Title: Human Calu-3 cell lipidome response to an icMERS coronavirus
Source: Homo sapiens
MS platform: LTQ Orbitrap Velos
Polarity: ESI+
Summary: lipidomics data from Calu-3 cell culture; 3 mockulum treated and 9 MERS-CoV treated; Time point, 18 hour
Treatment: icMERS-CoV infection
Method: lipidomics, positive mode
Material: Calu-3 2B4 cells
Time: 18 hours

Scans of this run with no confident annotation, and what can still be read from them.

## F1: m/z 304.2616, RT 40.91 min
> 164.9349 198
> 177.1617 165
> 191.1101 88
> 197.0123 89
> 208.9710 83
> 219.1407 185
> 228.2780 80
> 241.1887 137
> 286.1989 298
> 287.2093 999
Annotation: Ion formula probably C18H35NNaO+. This ion alone may not settle the call. Much of the strong signal is not assigned to this ion.

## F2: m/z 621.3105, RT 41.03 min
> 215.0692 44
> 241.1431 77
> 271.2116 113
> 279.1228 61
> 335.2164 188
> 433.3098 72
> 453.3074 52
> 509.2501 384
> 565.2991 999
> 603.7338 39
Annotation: Composition C33H51O7P2+; not identified further. A better scan would help confirm this. Much of the strong signal is not assigned to this ion.

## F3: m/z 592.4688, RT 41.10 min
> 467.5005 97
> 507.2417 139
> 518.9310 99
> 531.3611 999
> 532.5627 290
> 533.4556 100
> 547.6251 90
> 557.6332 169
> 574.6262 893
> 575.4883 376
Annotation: Composition C32H67NO6P+; not identified further. A better scan would help confirm this. Much of the strong signal is not assigned to this ion.

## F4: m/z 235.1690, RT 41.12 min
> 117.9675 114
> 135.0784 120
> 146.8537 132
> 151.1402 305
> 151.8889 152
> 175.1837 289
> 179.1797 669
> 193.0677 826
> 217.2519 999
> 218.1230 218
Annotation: Ion formula probably C15H23O2+. A better scan would help confirm this. Much of the strong signal is not assigned to this ion.

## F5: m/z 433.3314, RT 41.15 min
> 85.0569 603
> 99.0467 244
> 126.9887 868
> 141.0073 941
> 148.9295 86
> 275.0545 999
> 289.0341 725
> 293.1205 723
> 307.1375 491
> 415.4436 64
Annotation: Ion formula probably C27H45O4+. A better scan would help confirm this. Much of the strong signal is not assigned to this ion.

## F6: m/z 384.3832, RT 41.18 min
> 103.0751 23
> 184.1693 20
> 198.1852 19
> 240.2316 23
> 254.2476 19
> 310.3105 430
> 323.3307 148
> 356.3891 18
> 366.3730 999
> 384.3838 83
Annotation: Tentatively the lipid NAE 22:0 (C24H49NO2, [M+H]+). Confidence 0.52.
Peak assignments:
- 384.3838 precursor
- 366.3730 C24H48NO+
- 323.3307 C22H43O+
- 310.3105 C20H40NO+

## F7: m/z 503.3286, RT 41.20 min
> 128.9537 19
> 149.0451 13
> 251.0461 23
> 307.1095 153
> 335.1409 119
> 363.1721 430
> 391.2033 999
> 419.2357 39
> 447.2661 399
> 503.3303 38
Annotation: Tentatively bis(2,4-ditert-butylphenyl) ethyl phosphate, CCOP(=O)(Oc1ccc(C(C)(C)C)cc1C(C)(C)C)Oc1ccc(C(C)(C)C)cc1C(C)(C)C (C30H47O4P, [M+H]+). Class: Organic phosphoric acids and derivatives. Confidence 0.65.
Ranked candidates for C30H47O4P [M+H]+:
- bis(2,4-ditert-butylphenyl) ethyl phosphate, CCOP(=O)(Oc1ccc(C(C)(C)C)cc1C(C)(C)C)Oc1ccc(C(C)(C)C)cc1C(C)(C)C, p=0.65
- none of these, p=0.35
Peak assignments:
- 503.3303 precursor
- 447.2661 C26H40O4P+
- 391.2033 C22H32O4P+
- 363.1721 C20H28O4P+
- 335.1409 C18H24O4P+
- 307.1095 C16H20O4P+

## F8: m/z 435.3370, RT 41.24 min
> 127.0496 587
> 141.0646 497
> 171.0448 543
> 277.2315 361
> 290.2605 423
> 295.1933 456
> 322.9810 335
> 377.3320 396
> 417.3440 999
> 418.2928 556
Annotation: No confident match or formula.

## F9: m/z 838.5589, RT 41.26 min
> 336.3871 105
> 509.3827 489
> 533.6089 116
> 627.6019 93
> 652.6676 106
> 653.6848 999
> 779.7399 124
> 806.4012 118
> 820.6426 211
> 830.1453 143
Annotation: Ion formula probably C46H81NO10P+. Much of the strong signal is not assigned to this ion.

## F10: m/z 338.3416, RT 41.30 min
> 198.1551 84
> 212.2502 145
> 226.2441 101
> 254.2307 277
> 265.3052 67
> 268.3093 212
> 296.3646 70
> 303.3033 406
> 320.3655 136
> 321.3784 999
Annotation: Ion formula probably C22H44NO+. A better scan would help confirm this.

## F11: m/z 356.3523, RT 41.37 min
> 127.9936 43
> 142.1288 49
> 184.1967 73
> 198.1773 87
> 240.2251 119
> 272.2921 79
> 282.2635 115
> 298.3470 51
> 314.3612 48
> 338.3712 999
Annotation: Ion formula probably C22H46NO2+. Much of the strong signal is not assigned to this ion.

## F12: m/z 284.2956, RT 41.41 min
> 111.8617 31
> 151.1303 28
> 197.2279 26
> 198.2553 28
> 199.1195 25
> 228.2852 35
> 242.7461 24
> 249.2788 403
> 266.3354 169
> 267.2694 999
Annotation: Ion formula probably C18H38NO+. Confidence 0.66.
Peak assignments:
- 267.2694 C18H35O+

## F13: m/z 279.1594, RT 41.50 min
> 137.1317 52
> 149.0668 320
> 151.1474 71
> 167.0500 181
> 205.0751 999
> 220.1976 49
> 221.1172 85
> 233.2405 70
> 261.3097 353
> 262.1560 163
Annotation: Composition C16H23O4+; not identified further. A better scan would help confirm this. Much of the strong signal is not assigned to this ion.

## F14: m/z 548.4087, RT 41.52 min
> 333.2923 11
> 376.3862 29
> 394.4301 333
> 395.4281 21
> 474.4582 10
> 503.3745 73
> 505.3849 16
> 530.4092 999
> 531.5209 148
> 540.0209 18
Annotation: Ion formula probably C29H59NO6P+. A better scan would help confirm this. Much of the strong signal is not assigned to this ion.

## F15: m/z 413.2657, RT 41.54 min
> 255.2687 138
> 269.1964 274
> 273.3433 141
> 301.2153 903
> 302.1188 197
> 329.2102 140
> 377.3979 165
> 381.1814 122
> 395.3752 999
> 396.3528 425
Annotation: Ion formula probably C24H38NaO4+.

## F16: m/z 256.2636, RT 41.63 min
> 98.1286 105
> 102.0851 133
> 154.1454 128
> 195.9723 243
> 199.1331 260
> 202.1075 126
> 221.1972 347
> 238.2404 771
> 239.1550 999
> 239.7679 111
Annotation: Ion formula probably C16H34NO+.

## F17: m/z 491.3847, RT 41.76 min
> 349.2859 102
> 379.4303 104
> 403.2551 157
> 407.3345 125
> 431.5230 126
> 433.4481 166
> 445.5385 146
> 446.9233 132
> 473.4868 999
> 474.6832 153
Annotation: Ion formula probably C29H51N2O4+. A better scan would help confirm this. Much of the strong signal is not assigned to this ion.

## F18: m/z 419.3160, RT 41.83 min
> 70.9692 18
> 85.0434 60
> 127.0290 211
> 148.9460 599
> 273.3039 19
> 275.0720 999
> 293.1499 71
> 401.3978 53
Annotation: Ion formula probably C26H43O4+. A better scan would help confirm this. Much of the strong signal is not assigned to this ion.

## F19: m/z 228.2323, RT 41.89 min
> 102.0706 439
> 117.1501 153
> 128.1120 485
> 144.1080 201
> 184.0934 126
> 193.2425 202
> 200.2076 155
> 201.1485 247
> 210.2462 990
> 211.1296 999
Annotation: Ion formula probably C14H30NO+. A better scan would help confirm this. Much of the strong signal is not assigned to this ion.

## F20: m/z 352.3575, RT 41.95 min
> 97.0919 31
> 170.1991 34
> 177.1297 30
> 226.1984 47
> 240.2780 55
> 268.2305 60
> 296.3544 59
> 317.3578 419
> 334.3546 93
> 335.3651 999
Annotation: Composition C23H46NO+; not identified further. A better scan would help confirm this. Much of the strong signal is not assigned to this ion.

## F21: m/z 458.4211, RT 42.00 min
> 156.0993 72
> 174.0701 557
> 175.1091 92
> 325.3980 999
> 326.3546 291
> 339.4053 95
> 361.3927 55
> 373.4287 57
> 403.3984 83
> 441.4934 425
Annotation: Composition C27H56NO4+; not identified further. A better scan would help confirm this. Much of the strong signal is not assigned to this ion.

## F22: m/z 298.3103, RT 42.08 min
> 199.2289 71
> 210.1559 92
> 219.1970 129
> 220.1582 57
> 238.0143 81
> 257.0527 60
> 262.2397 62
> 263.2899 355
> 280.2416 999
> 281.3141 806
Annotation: Ion formula probably C19H40NO+.

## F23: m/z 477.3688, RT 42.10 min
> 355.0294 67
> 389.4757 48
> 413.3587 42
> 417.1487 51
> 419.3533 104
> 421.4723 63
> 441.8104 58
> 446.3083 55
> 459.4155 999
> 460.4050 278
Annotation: Ion formula probably C28H49N2O4+. A better scan would help confirm this. Much of the strong signal is not assigned to this ion.

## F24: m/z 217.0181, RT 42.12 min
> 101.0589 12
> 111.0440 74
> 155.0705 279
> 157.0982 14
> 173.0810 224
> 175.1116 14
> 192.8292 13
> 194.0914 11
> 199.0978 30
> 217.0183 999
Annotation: By mass alone: 111.0440 C6H7O2+.

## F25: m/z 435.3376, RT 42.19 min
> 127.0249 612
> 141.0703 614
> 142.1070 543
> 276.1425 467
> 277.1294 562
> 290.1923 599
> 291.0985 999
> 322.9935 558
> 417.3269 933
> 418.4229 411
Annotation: Losses from the precursor: H2O to 417.3269. By mass alone: 141.0703 C11H9+.

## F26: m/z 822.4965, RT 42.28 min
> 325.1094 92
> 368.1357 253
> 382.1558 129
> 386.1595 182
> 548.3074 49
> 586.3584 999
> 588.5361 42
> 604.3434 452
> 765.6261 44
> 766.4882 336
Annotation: Ion formula probably C44H72NO13+. A better scan would help confirm this. Confidence 0.52.
Peak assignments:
- 766.4882 C42H70O12+•
- 604.3434 C30H52O12+•
- 586.3584 C30H52NO10+
- 548.3074 C26H46NO11+
- 386.1595 C21H24NO6+
- 382.1558 C26H22O3+•
- 368.1357 C17H22NO8+

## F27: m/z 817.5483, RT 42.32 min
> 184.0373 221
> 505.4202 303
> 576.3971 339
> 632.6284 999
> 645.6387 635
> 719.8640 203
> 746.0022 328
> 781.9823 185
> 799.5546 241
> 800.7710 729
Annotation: Ion formula probably C48H73N4O7+. This ion alone may not settle the call. Much of the strong signal is not assigned to this ion.

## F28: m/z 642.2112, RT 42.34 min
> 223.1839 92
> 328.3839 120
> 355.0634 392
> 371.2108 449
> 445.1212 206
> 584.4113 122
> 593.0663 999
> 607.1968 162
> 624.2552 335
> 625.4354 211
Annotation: Reads as siloxane background ion. A better scan would help confirm this. Confidence 0.93.

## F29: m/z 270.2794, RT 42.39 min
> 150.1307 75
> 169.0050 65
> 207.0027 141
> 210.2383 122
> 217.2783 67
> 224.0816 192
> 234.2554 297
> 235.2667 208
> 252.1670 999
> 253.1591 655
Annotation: Ion formula probably C17H36NO+. A better scan would help confirm this. Much of the strong signal is not assigned to this ion.

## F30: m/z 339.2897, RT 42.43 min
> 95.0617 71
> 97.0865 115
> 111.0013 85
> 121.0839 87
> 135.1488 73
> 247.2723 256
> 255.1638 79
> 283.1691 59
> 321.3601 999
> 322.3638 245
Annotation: Ion formula probably C21H39O3+. A better scan would help confirm this. Much of the strong signal is not assigned to this ion.

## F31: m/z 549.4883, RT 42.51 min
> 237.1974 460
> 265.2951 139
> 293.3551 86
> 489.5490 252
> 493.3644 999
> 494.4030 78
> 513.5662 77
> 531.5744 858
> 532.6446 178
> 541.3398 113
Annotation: Composition C35H65O4+; not identified further. A better scan would help confirm this. Much of the strong signal is not assigned to this ion.

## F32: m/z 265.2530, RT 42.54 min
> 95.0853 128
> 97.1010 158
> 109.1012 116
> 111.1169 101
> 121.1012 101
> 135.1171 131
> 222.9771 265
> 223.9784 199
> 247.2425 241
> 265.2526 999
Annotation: Composition C18H33O+; not identified further. Class: Fatty Acyls. Confidence 1.00.
Peak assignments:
- 265.2526 precursor
- 247.2425 C18H31+
- 135.1171 C10H15+
- 121.1012 C9H13+
- 111.1169 C8H15+
- 109.1012 C8H13+
- 97.1010 C7H13+
- 95.0853 C7H11+

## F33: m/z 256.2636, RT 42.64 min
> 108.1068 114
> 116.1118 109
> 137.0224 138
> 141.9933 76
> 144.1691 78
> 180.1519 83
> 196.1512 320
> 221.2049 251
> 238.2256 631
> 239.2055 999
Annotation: Ion formula probably C16H34NO+.

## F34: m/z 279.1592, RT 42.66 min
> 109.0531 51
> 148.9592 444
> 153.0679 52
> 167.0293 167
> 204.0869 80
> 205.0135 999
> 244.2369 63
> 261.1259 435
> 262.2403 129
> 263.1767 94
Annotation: Composition C16H23O4+; not identified further. A better scan would help confirm this. Much of the strong signal is not assigned to this ion.
